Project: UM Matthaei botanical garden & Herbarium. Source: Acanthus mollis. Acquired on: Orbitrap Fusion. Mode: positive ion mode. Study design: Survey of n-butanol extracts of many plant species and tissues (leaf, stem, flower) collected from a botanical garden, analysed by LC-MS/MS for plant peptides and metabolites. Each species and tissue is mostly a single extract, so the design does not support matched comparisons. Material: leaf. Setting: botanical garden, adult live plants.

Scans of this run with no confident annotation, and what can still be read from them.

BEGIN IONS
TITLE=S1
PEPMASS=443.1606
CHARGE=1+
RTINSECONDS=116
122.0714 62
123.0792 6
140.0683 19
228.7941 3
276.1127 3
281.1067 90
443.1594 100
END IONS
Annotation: Tentative composition C18H27N4O7S+. (p = 0.67).
Peak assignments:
m/z 443.1594 C18H27N4O7S+ precursor
m/z 281.1067 C12H17N4O2S+ (loss of C6H10O5)
m/z 122.0714 C6H8N3+
Candidates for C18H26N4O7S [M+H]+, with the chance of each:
Cc1ncc(Cn2c(C)c(CCOC3OC(CO)C(O)C(O)C3O)sc2=O)c(N)n1 (in silico): 17%
other: 83%

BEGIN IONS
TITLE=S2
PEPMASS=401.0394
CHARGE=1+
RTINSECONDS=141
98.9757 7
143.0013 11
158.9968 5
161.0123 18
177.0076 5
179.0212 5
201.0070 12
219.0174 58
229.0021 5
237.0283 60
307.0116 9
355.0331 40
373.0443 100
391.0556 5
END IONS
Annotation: Reads as metal adduct ion. (p = 0.65)

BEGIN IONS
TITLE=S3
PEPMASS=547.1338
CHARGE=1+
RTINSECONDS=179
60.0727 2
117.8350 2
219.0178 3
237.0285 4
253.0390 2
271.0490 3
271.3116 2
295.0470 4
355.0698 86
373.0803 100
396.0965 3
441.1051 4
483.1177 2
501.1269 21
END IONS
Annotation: Reads as siloxane background ion. (p = 0.95)

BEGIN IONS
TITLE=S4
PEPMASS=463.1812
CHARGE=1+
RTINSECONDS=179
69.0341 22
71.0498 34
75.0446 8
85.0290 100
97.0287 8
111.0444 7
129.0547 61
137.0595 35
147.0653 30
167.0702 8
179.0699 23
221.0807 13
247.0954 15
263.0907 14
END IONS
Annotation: [M+H]+ of C20H30O12; probably Forsythoside E, CC1OC(OCC2OC(OCCc3ccc(O)c(O)c3)C(O)C(O)C2O)C(O)C(O)C1O or a near isomer. Likely class: Organooxygen compounds. (p = 0.86).
Peak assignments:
m/z 221.0807 C12H13O4+
m/z 179.0699 C10H11O3+
m/z 167.0702 C9H11O3+
m/z 147.0653 C6H11O4+
m/z 137.0595 C8H9O2+
m/z 129.0547 C6H9O3+
m/z 111.0444 C6H7O2+
m/z 97.0287 C5H5O2+
m/z 85.0290 C4H5O2+
m/z 75.0446 C3H7O2+
m/z 71.0498 C4H7O+
m/z 69.0341 C4H5O+

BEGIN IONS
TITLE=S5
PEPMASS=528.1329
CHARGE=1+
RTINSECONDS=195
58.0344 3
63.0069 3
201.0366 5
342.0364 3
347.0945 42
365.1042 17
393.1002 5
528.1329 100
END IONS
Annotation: [M+Na]+ of C20H27NO14; probably DIBOA + O-Hex-Hex, O=C1C(OC2OC(CO)C(OC3OC(CO)C(O)C(O)C3O)C(O)C2O)Oc2ccccc2N1O or a near isomer. Likely class: Benzoxazines. (p = 0.86).
Peak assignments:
m/z 528.1329 C20H27NNaO14+ precursor
m/z 393.1002 C13H22NaO12+ (loss of C7H5NO2)
m/z 347.0945 C12H20NaO10+ (loss of C8H7NO4)
m/z 201.0366 C6H10NaO6+
m/z 63.0069 CH3O3+
Candidates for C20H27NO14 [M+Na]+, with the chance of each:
DIBOA + O-Hex-Hex, O=C1C(OC2OC(CO)C(OC3OC(CO)C(O)C(O)C3O)C(O)C2O)Oc2ccccc2N1O: 21%
O=C1C(OC2OC(COC3OC(CO)C(O)C(O)C3O)C(O)C(O)C2O)Oc2ccccc2N1O (in silico): 4%
other: 75%

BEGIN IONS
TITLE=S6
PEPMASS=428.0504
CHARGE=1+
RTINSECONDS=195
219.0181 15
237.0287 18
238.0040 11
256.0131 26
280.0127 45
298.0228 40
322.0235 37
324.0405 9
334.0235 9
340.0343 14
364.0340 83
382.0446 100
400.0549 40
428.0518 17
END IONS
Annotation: Reads as metal adduct ion. (p = 0.58)

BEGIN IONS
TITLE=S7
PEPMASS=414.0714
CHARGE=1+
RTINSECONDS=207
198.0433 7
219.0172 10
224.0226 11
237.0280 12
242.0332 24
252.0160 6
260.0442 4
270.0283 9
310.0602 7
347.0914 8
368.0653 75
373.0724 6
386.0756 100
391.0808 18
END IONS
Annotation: Neutral losses: CO to 386.0756, CH2O2 to 368.0653.

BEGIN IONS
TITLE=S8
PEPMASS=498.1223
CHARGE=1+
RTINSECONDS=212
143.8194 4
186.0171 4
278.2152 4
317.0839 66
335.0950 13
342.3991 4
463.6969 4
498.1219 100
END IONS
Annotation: Ranked ion formulas (unconfirmed): C19H25NNaO13+ 0.52. Top candidate: [M+Na]+ of C19H25NO13. Assuming C19H25NNaO13+: assigned ions: 335.0950 C11H20NaO10+, 317.0839 C11H18NaO9+, 186.0171 C8H5NNaO3+.

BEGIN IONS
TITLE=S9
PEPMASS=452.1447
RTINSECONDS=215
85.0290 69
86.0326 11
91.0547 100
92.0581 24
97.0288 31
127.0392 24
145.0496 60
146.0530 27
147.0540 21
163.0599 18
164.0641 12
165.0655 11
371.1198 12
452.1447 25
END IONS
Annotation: Small ions: 127.0392 C6H7O3+, 97.0288 C5H5O2+, 91.0547 C7H7+, 85.0290 C4H5O2+. Commonly read as 91.0547 (benzyl or tropylium), though other structures fit.

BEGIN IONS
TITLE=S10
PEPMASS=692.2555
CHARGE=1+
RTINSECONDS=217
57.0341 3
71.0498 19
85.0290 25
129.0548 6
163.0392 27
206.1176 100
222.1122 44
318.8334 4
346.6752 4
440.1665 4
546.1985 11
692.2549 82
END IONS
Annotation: Neutral losses: C6H10O4 to 546.1985. Ranked ion formulas (unconfirmed): C33H42NO15+ 0.60. Assuming C33H42NO15+: fragments: 546.1985 C27H32NO11+, 222.1122 C12H16NO3+, 206.1176 C12H16NO2+, 163.0392 C9H7O3+, 129.0548 C6H9O3+, 85.0290 C4H5O2+, 71.0498 C4H7O+.

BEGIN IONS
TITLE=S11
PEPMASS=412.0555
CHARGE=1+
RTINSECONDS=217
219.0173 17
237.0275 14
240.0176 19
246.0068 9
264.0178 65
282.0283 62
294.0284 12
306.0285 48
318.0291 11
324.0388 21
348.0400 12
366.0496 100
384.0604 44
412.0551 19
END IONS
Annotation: Reads as metal adduct ion. (p = 0.68)

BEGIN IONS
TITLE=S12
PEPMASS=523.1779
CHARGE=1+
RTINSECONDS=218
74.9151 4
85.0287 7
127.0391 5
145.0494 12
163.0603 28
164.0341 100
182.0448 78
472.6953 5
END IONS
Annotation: [M+NH4]+ of C20H27NO14; probably DIBOA + O-Hex-Hex, O=C1C(OC2OC(CO)C(OC3OC(CO)C(O)C(O)C3O)C(O)C2O)Oc2ccccc2N1O or a near isomer. Likely class: Benzoxazines. (p = 0.89).
Peak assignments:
m/z 182.0448 C8H8NO4+
m/z 164.0341 C8H6NO3+
m/z 163.0603 C6H11O5+
m/z 145.0494 C6H9O4+
m/z 127.0391 C6H7O3+
m/z 85.0287 C4H5O2+
Candidates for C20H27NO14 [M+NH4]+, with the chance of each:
DIBOA + O-Hex-Hex, O=C1C(OC2OC(CO)C(OC3OC(CO)C(O)C(O)C3O)C(O)C2O)Oc2ccccc2N1O: 36%
O=C1C(OC2OC(COC3OC(CO)C(O)C(O)C3O)C(O)C(O)C2O)Oc2ccccc2N1O (in silico): 3%
other: 61%

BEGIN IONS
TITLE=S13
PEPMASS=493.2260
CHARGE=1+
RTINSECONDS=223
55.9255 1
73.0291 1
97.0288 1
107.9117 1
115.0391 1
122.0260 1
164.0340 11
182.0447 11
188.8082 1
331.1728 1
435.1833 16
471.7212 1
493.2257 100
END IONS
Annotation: Small ions: 115.0391 C5H7O3+, 73.0291 C3H5O2+.

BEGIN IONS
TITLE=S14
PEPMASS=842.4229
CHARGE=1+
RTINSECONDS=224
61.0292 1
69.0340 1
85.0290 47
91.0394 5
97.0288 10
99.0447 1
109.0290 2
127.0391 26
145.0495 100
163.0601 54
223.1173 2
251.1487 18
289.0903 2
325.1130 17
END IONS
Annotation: Tentative composition C34H68NO22+. Another ion of the same compound would help confirm this. (p = 0.73).
Peak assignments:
m/z 325.1130 C12H21O10+
m/z 251.1487 C11H23O6+
m/z 163.0601 C6H11O5+
m/z 145.0495 C6H9O4+
m/z 127.0391 C6H7O3+
m/z 97.0288 C5H5O2+
m/z 91.0394 C3H7O3+
m/z 85.0290 C4H5O2+

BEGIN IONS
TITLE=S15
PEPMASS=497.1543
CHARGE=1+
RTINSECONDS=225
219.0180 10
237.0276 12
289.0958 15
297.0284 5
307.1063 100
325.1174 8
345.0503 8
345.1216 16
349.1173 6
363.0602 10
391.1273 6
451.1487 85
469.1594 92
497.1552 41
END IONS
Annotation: Neutral losses: CO to 469.1594, CH2O2 to 451.1487.

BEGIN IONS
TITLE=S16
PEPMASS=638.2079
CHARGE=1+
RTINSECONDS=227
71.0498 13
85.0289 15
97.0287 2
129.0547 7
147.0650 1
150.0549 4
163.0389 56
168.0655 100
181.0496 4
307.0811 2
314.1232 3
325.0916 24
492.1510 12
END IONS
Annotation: Ion C29H36NO15+, likely [M+H]+ of C29H35NO15; structure open. (p = 0.89).
Peak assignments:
m/z 492.1510 C23H26NO11+ (loss of C6H10O4)
m/z 325.0916 C15H17O8+
m/z 168.0655 C8H10NO3+
m/z 163.0389 C9H7O3+
m/z 150.0549 C8H8NO2+
m/z 129.0547 C6H9O3+
m/z 85.0289 C4H5O2+
m/z 71.0498 C4H7O+

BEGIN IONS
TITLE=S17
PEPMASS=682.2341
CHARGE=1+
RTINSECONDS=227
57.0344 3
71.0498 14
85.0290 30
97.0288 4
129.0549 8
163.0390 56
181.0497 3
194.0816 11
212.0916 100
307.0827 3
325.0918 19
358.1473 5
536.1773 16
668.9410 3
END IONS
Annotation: Ion C31H40NO16+, likely [M+H]+ of C31H39NO16; structure open. (p = 0.86).
Peak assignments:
m/z 536.1773 C25H30NO12+ (loss of C6H10O4)
m/z 325.0918 C15H17O8+
m/z 212.0916 C10H14NO4+
m/z 194.0816 C10H12NO3+
m/z 163.0390 C9H7O3+
m/z 129.0549 C6H9O3+
m/z 85.0290 C4H5O2+
m/z 71.0498 C4H7O+

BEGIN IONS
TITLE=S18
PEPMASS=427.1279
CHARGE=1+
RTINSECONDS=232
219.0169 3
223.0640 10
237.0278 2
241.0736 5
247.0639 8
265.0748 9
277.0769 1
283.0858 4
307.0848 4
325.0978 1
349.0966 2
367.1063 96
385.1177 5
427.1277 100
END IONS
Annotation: Reads as metal adduct ion. (p = 0.52)

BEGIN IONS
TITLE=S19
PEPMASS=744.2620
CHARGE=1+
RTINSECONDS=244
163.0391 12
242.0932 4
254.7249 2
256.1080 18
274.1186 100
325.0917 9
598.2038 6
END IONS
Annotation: Ranked ion formulas (unconfirmed): C35H42N3O15+ 0.24.

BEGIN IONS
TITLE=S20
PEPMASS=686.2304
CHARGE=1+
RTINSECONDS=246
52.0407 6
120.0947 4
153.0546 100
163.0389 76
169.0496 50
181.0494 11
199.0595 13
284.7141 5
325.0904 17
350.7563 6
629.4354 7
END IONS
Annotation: Ion C30H40NO17+, likely [M+NH4]+ of C30H36O17; structure open. (p = 0.71).
Peak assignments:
m/z 181.0494 C9H9O4+
m/z 169.0496 C8H9O4+
m/z 163.0389 C9H7O3+
m/z 153.0546 C8H9O3+

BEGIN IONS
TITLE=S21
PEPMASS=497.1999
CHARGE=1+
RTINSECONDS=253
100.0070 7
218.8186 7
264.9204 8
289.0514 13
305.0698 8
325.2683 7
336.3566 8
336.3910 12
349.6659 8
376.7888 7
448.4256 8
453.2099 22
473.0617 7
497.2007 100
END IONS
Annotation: Ion formula C22H34NaO11+; adduct and structure open. This scan alone may not settle the call.

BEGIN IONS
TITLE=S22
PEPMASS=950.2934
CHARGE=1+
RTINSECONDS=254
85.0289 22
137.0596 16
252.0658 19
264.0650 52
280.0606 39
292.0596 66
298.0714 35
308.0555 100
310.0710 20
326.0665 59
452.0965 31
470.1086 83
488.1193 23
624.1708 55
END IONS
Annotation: Tentative composition C43H52NO23+. (p = 0.67).
Peak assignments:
m/z 624.1708 C31H30NO13+
m/z 488.1193 C23H22NO11+
m/z 470.1086 C23H20NO10+
m/z 452.0965 C20H20O12+•
m/z 326.0665 C17H12NO6+
m/z 310.0710 C17H12NO5+
m/z 308.0555 C17H10NO5+
m/z 298.0714 C16H12NO5+
m/z 280.0606 C16H10NO4+
m/z 252.0658 C15H10NO3+
m/z 137.0596 C8H9O2+
m/z 85.0289 C4H5O2+

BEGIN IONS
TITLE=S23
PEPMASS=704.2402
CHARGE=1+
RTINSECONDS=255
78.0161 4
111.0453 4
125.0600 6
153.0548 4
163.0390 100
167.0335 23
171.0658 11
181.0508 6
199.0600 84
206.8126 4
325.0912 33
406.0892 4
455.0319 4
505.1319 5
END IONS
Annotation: Ion C30H42NO18+, likely [M+NH4]+ of C30H38O18; structure open. (p = 0.89).
Peak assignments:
m/z 199.0600 C9H11O5+
m/z 181.0508 C9H9O4+
m/z 171.0658 C8H11O4+
m/z 167.0335 C8H7O4+
m/z 163.0390 C9H7O3+
m/z 125.0600 C7H9O2+

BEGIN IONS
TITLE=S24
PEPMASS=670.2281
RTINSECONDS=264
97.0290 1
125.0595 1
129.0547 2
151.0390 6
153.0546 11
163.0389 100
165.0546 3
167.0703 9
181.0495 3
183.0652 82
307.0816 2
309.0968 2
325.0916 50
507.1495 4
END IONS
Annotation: Small ions: 153.0546 C8H9O3+. Ranked ion formulas (unconfirmed): C37H36NO11+ 0.12.

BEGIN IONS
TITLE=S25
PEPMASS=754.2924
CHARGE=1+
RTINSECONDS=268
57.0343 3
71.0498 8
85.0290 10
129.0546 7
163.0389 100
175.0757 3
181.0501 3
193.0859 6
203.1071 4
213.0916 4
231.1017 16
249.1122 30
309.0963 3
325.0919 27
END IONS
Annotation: Ranked ion formulas (unconfirmed): C35H48NO17+ 0.77. Top candidate: [M+NH4]+ of C35H44O17. Assuming C35H48NO17+: fragments: 325.0919 C15H17O8+, 249.1122 C14H17O4+, 231.1017 C14H15O3+, 193.0859 C11H13O3+, 163.0389 C9H7O3+, 129.0546 C6H9O3+, 85.0290 C4H5O2+, 71.0498 C4H7O+.

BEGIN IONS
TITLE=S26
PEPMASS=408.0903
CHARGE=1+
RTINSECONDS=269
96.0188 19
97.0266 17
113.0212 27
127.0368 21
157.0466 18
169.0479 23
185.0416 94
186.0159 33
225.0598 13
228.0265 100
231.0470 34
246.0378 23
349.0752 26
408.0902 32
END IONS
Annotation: Neutral losses: C6H10O5 to 246.0378, C6H12O6 to 228.0265.

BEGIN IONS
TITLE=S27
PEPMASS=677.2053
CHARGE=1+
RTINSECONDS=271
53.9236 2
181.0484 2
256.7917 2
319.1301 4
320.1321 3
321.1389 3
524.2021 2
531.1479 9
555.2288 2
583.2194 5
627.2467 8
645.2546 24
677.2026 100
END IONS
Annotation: Tentative composition C30H38NaO16+. This scan alone may not settle the call.

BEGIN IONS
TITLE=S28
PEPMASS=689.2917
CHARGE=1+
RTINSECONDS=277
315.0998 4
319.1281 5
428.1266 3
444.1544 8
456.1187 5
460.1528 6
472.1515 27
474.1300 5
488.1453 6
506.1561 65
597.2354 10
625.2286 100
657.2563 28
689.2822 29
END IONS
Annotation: Tentative composition C34H45N2O13+. Another ion of the same compound would help confirm this.

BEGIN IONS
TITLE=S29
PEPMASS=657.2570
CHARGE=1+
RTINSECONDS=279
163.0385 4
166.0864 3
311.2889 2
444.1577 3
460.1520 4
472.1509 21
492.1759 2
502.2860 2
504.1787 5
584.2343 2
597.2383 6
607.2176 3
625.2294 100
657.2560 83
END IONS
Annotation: Ion C35H37N4O9+, likely [M+H]+ of C35H36N4O9; structure open. Likely class: Tetrapyrroles and derivatives. (p = 0.82).
Peak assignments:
m/z 657.2560 C35H37N4O9+ precursor
m/z 625.2294 C34H33N4O8+ (loss of CH4O)
m/z 472.1509 C26H22N3O6+ (loss of C9H15NO3)
m/z 460.1520 C25H22N3O6+ (loss of C10H15NO3)
